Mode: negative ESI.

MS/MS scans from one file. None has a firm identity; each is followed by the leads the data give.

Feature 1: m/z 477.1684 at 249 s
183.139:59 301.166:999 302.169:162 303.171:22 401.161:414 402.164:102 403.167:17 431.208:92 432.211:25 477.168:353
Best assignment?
C25H30ClO7-; most likely C25H31ClO7 as [M-H]-. No structure assigned. A better scan would help confirm this.
Peaks:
- 183.139 C11H19O2-
- 301.166 C15H25O6-
- 401.161 C22H25O7- (loss of C3H5Cl)
- 477.168 C25H30ClO7- precursor

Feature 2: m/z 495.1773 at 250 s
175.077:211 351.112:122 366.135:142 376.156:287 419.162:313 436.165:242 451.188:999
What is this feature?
Candidate ion formulas, none certain: C26H27N2O8-, score 0.87. If right, neutral C26H28N2O8, [M-H]-. Under C26H27N2O8-: main product ions: 451.188 C25H27N2O6-, 419.162 C24H23N2O5-, 376.156 C23H22NO4-, 366.135 C21H20NO5-, 175.077 C11H11O2-. Precursor loses CO2 to 451.188, C5H7NO3 to 366.135.

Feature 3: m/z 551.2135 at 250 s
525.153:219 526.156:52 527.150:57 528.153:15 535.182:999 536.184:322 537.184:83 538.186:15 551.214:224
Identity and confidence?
The ion is C27H35O12-. A better scan would help confirm this.
Peaks:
- 535.182 C26H31O12- (loss of CH4)
- 551.214 C27H35O12- precursor

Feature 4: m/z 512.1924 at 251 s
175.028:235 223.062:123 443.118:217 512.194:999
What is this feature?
Best ion formula, uncertain: C27H30NO9-.
Peaks:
- 175.028 C9H5NO3-•
- 223.062 C11H11O5-
- 512.194 C27H30NO9- precursor

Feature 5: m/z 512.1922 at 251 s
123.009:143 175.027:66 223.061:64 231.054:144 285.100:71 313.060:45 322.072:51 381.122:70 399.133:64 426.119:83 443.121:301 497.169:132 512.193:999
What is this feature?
C27H30NO9-; most likely C27H31NO9 as [M-H]-. No structure assigned. A better scan would help confirm this.
Peaks:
- 175.027 C9H5NO3-•
- 223.061 C11H11O5-
- 231.054 C12H9NO4-•
- 285.100 C16H15NO4-•
- 313.060 C16H11NO6-•
- 322.072 C18H12NO5-
- 381.122 C21H19NO6-•
- 399.133 C21H21NO7-•
- 426.119 C22H20NO8- (loss of C5H10O)
- 443.121 C22H21NO9-•
- 497.169 C26H27NO9-•
- 512.193 C27H30NO9- precursor

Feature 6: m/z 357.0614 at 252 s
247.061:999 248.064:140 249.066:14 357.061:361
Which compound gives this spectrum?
The ion is C18H13O8-.

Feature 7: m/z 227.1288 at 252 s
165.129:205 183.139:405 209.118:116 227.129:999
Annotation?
Tentatively the lipid FA 12:2;O2 (C12H20O4, [M-H]-).
Peaks:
- 165.129 C11H17O- (loss of CH2O3)
- 183.139 C11H19O2- (loss of CO2)
- 209.118 C12H17O3- (loss of H2O)
- 227.129 C12H19O4- precursor

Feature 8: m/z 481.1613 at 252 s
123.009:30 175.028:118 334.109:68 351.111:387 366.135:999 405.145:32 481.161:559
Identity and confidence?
C25H25N2O8-; most likely C25H26N2O8 as [M-H]-. No structure assigned.
Peaks:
- 175.028 C9H5NO3-•
- 334.109 C20H16NO4-
- 351.111 C20H17NO5-•
- 366.135 C21H20NO5-
- 481.161 C25H25N2O8- precursor

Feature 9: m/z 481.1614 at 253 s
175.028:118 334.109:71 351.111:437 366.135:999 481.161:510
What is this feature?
C25H25N2O8-; most likely C25H26N2O8 as [M-H]-. No structure assigned.
Peaks:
- 175.028 C9H5NO3-•
- 334.109 C20H16NO4-
- 351.111 C20H17NO5-•
- 366.135 C21H20NO5-
- 481.161 C25H25N2O8- precursor

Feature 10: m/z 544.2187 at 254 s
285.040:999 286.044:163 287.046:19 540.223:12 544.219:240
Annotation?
Best ion formula, uncertain: C28H34NO10-.
Peaks:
- 285.040 C15H9O6-
- 544.219 C28H34NO10- precursor

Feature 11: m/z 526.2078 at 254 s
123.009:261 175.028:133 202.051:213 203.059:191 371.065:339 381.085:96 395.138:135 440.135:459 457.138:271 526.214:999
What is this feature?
Candidate ion formulas, none certain: C28H32NO9-, score 0.78. If right, neutral C28H33NO9, [M-H]-. Under C28H32NO9-: fragments: 440.135 C23H22NO8-, 202.051 C11H8NO3-.

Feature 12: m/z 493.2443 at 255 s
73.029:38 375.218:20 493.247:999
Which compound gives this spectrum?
Best ion formula, uncertain: C26H37O9-.
Peaks:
- 73.029 C3H5O2-
- 375.218 C22H31O5-
- 493.247 C26H37O9- precursor

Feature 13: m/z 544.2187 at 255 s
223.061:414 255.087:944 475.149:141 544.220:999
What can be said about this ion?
Best ion formula, uncertain: C28H34NO10-.
Peaks:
- 223.061 C11H11O5-
- 255.087 C12H15O6-
- 475.149 C23H25NO10-•
- 544.220 C28H34NO10- precursor

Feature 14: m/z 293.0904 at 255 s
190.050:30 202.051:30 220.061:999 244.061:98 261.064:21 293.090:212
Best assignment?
Candidate ion formulas, none certain: C10H18N2O6P-, score 0.14.

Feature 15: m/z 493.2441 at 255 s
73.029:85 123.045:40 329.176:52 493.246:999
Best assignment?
Best ion formula, uncertain: C26H37O9-.
Peaks:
- 73.029 C3H5O2-
- 123.045 C7H7O2-
- 329.176 C20H25O4-
- 493.246 C26H37O9- precursor

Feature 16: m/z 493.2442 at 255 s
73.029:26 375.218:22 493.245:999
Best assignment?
Best ion formula, uncertain: C26H37O9-.
Peaks:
- 73.029 C3H5O2-
- 375.218 C22H31O5-
- 493.245 C26H37O9- precursor

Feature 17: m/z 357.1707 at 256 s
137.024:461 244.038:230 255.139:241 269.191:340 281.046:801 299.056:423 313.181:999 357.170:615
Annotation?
C21H25O5-; most likely C21H26O5 as [M-H]-. No structure assigned. A better scan would help confirm this.
Peaks:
- 137.024 C7H5O3-
- 244.038 C13H8O5-•
- 255.139 C17H19O2-
- 269.191 C19H25O- (loss of C2O4)
- 313.181 C20H25O3- (loss of CO2)
- 357.170 C21H25O5- precursor

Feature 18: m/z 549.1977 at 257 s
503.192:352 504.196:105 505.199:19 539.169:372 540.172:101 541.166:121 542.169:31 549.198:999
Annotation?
The ion is C27H33O12-. A better scan would help confirm this.

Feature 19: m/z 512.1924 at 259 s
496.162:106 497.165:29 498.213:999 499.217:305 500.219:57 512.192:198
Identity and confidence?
The ion is C27H30NO9-. A better scan would help confirm this. Some main peaks are unassigned, so the spectrum may be mixed.

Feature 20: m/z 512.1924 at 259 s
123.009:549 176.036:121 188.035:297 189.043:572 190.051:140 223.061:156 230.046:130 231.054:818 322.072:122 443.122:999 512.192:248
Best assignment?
C27H30NO9-; most likely C27H31NO9 as [M-H]-. No structure assigned. A better scan would help confirm this.
Peaks:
- 176.036 C9H6NO3-
- 188.035 C10H6NO3-
- 189.043 C10H7NO3-•
- 190.051 C10H8NO3-
- 223.061 C11H11O5-
- 230.046 C12H8NO4-
- 231.054 C12H9NO4-•
- 322.072 C18H12NO5-
- 443.122 C22H21NO9-•
- 512.192 C27H30NO9- precursor

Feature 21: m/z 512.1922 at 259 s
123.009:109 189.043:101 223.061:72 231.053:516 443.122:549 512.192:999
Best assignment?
C27H30NO9-; most likely C27H31NO9 as [M-H]-. No structure assigned. A better scan would help confirm this.
Peaks:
- 189.043 C10H7NO3-•
- 223.061 C11H11O5-
- 231.053 C12H9NO4-•
- 443.122 C22H21NO9-•
- 512.192 C27H30NO9- precursor

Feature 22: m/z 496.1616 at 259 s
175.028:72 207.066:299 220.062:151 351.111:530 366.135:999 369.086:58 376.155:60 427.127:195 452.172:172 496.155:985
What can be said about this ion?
Candidate ion formulas, none certain: C26H26NO9-, score 0.86. If right, neutral C26H27NO9, [M-H]-. Under C26H26NO9-: main product ions: 452.172 C25H26NO7-, 376.155 C23H22NO4-, 366.135 C21H20NO5-, 220.062 C11H10NO4-, 207.066 C11H11O4-. Precursor loses CO2 to 452.172.

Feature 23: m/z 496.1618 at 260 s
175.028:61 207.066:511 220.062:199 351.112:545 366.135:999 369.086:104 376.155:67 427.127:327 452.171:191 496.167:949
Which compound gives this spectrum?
Candidate ion formulas, none certain: C26H26NO9-, score 0.76. If right, neutral C26H27NO9, [M-H]-. Under C26H26NO9-: fragments: 452.171 C25H26NO7-, 376.155 C23H22NO4-, 366.135 C21H20NO5-, 220.062 C11H10NO4-, 207.066 C11H11O4-. Precursor loses CO2 to 452.171.

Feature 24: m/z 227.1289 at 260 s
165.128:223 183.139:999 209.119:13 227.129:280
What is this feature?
Tentatively the lipid FA 12:2;O2 (C12H20O4, [M-H]-).
Peaks:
- 165.128 C11H17O- (loss of CH2O3)
- 183.139 C11H19O2- (loss of CO2)
- 227.129 C12H19O4- precursor

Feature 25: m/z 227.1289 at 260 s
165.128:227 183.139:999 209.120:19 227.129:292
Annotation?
Tentatively the lipid FA 12:2;O2 (C12H20O4, [M-H]-).
Peaks:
- 165.128 C11H17O- (loss of CH2O3)
- 183.139 C11H19O2- (loss of CO2)
- 227.129 C12H19O4- precursor
